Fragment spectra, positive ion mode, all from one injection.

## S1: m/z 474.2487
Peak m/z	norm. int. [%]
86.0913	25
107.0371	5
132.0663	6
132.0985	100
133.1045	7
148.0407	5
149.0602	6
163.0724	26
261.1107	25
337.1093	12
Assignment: Ion formula probably C26H36NO7+. tR 25 s.

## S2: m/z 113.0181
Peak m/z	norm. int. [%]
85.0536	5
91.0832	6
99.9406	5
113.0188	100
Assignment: Likely inorganic or metal-containing ion. This scan alone may not settle the call. tR 27 s.

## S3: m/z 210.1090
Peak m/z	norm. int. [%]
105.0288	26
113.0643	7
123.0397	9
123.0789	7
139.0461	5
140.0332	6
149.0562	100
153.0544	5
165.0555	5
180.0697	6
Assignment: Ion formula probably C9H17NNaO3+. This scan alone may not settle the call. tR 117 s.
Assigned peaks: 123.0397 C5H8NaO2+ (loss of C4H9NO); 149.0562 C7H10NaO2+ (loss of C2H7NO)

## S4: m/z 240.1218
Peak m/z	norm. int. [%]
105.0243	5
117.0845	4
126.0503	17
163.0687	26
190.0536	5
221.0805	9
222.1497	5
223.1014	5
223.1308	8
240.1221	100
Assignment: Ion formula probably C12H18NO4+. The call may need more than this one scan. tR 145 s.

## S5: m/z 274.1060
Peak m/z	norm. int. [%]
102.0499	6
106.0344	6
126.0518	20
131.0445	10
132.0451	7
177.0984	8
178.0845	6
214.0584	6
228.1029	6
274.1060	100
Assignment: Ion formula probably C13H17NNaO4+. This ion alone may not settle the call. tR 152 s.

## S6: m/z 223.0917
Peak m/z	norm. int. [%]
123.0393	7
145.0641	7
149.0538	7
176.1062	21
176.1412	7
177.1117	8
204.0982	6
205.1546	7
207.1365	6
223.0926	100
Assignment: No annotation. tR 180 s.

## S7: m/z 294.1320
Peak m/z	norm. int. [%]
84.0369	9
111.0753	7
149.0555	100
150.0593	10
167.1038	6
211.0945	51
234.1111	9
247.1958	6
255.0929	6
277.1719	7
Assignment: Composition C15H20NO5+; not identified further. This scan alone may not settle the call. Some main peaks are unassigned, so the spectrum may be mixed. tR 183 s.

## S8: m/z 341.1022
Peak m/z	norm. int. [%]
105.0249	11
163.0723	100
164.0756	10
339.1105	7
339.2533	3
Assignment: Not annotated. tR 270 s.

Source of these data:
Sample origin: Homo sapiens
Instrument: maXis
Clinical group: healthy
Material: skin
Dataset: DrugMetabolism
